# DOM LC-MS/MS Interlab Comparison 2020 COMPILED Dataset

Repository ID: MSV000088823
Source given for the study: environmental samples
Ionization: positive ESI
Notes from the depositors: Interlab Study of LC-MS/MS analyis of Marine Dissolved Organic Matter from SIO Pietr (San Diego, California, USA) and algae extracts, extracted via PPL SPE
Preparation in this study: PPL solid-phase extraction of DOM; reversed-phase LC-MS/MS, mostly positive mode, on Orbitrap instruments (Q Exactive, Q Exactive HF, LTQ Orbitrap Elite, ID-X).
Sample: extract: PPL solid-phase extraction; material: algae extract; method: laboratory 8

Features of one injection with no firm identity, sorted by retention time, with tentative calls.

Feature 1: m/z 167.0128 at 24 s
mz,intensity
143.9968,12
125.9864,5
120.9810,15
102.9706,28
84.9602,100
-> Reads as inorganic or metal-containing ion. Confidence 0.80.

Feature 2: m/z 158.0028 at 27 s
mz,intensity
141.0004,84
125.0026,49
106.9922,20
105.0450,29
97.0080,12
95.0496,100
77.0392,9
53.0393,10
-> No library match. Formula: undetermined. By mass alone: 77.0392 C6H5+.

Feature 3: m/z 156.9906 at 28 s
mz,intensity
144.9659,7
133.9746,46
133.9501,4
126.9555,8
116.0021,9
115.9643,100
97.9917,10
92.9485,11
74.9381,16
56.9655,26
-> Reads as inorganic or metal-containing ion. Confidence 0.80.

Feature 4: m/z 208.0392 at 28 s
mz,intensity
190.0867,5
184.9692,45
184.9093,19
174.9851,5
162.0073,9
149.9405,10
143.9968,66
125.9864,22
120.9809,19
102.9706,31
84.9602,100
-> Reads as calcium adduct ion (CaC7H10N3O2+). Confidence 0.66.

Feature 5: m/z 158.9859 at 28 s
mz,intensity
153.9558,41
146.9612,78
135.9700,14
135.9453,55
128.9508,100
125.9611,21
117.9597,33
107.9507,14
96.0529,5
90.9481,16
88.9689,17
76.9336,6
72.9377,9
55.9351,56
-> Reads as inorganic or metal-containing ion. Confidence 0.80.

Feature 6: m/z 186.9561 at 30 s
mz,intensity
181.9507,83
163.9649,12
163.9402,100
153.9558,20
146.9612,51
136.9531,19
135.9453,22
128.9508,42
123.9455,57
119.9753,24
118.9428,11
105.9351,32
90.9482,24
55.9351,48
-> Reads as inorganic or metal-containing ion. Confidence 0.80.

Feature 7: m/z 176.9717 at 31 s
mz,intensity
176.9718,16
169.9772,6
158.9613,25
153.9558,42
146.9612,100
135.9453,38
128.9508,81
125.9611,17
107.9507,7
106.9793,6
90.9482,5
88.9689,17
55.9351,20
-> Reads as inorganic or metal-containing ion. Confidence 0.80.

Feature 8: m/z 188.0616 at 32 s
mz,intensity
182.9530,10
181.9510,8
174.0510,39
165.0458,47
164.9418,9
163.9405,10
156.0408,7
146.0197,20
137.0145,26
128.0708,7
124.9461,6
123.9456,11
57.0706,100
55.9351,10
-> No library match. Formula: undetermined. By mass alone: 128.0708 C6H10NO2+.

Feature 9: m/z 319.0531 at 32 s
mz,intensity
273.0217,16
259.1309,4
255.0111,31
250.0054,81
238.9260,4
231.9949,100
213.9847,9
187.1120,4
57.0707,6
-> Reads as inorganic or metal-containing ion. This scan alone may not settle the call. Confidence 0.76.

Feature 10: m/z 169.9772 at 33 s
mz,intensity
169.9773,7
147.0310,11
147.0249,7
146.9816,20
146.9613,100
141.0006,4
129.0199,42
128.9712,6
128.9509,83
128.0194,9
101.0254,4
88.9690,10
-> Reads as inorganic or metal-containing ion. Confidence 0.80.

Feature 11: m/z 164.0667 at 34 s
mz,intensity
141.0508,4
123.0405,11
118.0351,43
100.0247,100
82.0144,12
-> Reads as magnesium adduct ion (MgC6H10N3O+). Confidence 0.56.

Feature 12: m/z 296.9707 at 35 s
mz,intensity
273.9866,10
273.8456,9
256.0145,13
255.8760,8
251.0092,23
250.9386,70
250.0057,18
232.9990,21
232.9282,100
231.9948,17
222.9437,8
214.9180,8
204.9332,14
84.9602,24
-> Reads as inorganic or metal-containing ion. Confidence 0.80.

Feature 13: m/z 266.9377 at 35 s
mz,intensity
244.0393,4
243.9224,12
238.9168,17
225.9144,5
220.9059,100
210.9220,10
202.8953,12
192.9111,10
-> Reads as inorganic or metal-containing ion. Confidence 0.80.

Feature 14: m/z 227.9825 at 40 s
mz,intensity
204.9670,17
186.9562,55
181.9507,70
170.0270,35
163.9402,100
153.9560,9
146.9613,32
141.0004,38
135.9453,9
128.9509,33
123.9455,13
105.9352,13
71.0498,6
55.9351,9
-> Reads as inorganic or metal-containing ion. Confidence 0.80.

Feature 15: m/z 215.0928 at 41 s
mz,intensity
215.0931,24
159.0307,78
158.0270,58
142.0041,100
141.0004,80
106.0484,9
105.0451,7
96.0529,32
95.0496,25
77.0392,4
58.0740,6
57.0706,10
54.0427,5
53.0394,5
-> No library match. Formula: undetermined. Precursor loses C4H8 to 159.0307. By mass alone: 105.0451 C6H5N2+, 95.0496 C6H7O+.

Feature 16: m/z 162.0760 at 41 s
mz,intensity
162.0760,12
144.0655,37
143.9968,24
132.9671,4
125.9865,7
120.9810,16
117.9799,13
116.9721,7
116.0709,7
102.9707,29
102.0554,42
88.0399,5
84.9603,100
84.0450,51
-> Tentative composition C6H12NO4+. Some main peaks are unassigned, so the spectrum may be mixed.

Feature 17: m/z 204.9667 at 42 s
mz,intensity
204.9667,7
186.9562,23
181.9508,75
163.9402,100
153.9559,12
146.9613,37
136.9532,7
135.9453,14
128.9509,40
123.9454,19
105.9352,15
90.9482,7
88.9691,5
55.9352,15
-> Reads as inorganic or metal-containing ion. Confidence 0.80.

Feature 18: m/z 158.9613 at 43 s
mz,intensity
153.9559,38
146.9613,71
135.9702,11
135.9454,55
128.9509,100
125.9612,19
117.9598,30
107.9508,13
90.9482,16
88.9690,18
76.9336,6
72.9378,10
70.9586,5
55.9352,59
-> Reads as inorganic or metal-containing ion. Confidence 0.80.

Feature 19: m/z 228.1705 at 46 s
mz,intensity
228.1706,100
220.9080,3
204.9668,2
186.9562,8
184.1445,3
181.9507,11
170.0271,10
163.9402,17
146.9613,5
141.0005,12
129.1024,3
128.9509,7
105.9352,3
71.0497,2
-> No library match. Formula: undetermined. By mass alone: 129.1024 C6H13N2O+, 71.0497 C4H7O+.

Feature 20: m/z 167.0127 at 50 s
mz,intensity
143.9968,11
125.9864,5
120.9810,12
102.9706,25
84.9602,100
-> Reads as inorganic or metal-containing ion. Confidence 0.80.

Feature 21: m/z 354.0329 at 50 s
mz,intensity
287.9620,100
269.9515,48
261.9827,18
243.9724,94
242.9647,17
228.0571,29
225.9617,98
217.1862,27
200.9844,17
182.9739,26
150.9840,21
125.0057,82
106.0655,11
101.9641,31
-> Reads as inorganic or metal-containing ion. Confidence 0.80.

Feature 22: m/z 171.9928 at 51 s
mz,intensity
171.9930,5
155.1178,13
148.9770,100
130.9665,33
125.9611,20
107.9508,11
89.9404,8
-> Reads as inorganic or metal-containing ion. Confidence 0.80.

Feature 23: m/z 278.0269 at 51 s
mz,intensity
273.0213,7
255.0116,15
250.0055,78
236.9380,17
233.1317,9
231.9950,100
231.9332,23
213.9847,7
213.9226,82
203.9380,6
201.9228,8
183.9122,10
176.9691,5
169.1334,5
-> Reads as metal adduct ion. Confidence 0.59.

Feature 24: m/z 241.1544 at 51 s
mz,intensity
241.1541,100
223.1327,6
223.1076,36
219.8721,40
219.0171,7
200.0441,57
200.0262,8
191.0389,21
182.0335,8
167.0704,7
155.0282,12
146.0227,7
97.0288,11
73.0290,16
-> Tentative composition C12H21N2O3+. Another ion of the same compound would help confirm this.

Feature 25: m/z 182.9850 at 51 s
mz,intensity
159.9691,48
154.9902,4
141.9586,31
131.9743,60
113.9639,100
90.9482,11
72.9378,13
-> Reads as inorganic or metal-containing ion. Confidence 0.80.

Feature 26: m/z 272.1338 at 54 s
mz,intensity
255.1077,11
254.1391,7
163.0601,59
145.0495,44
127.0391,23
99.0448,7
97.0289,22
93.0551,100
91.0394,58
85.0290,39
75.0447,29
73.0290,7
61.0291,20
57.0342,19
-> [M+NH4]+ of C9H18O8; a weak lead is 2-(alpha-galactosyl)glycerol, OCC(CO)OC1OC(CO)C(O)C(O)C1O or something close to it. Confidence 0.62.
Chance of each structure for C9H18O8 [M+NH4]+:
- 2-(alpha-galactosyl)glycerol, OCC(CO)OC1OC(CO)C(O)C(O)C1O, p=0.62
- OCC(O)COC1OC(CO)C(O)C(O)C1O, p=0.19
- something else, p=0.19
Fragment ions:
- 57.0342 C3H5O+
- 61.0291 C2H5O2+
- 73.0290 C3H5O2+
- 75.0447 C3H7O2+
- 85.0290 C4H5O2+
- 91.0394 C3H7O3+
- 93.0551 C3H9O3+
- 97.0289 C5H5O2+
- 99.0448 C5H7O2+
- 127.0391 C6H7O3+
- 145.0495 C6H9O4+
- 163.0601 C6H11O5+
- 255.1077 C9H19O8+

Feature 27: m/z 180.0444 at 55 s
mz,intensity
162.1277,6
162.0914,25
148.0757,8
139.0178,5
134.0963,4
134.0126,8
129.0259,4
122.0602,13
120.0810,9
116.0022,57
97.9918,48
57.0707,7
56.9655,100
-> Reads as calcium adduct ion (CaC6H10N3O+). Confidence 0.77.

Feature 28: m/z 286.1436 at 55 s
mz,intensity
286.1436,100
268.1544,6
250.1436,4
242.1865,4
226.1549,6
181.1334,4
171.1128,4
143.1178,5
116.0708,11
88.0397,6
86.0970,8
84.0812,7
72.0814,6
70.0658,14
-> C17H20NO3+; most likely C17H19NO3 as [M+H]+. No structure assigned. Confidence 0.78.
Chance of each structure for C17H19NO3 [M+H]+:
- hydromorphone, CN1CCC23c4c5ccc(O)c4OC2C(=O)CCC3C1C5, p=0.21
- something else, p=0.79
Fragment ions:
- 70.0658 C4H8N+
- 72.0814 C4H10N+
- 84.0812 C5H10N+
- 86.0970 C5H12N+
- 88.0397 C3H6NO2+
- 116.0708 C5H10NO2+
- 286.1436 C17H20NO3+ (precursor)

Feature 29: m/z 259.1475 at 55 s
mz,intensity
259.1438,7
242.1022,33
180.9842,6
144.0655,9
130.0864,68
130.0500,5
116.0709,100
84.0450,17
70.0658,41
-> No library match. Formula: undetermined. By mass alone: 130.0864 C6H12NO2+, 116.0709 C5H10NO2+, 84.0450 C4H6NO+.
